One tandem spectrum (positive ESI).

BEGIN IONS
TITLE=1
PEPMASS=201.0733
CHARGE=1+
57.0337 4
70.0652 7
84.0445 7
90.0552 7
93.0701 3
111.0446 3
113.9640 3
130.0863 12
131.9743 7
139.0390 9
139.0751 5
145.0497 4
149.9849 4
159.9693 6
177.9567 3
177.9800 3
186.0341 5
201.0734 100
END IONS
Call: Small ions: 90.0552 C3H8NO2+, 84.0445 C4H6NO+, 70.0652 C4H8N+, 57.0337 C3H5O+. Commonly read as 84.0445 (glutamate or glutamine fragment), 70.0652 (proline immonium), though other structures fit. Observed at 1.4 min.

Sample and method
Listed for the study as a whole: environmental samples, Synechococcus
Mass spectrometer: Q Exactive
Material: marine DOM extract only
Method: positive mode, Q Exactive, MS2 DDA
Data set: DOM LCMS Interlab Ring Trial - Lab 2
Accession: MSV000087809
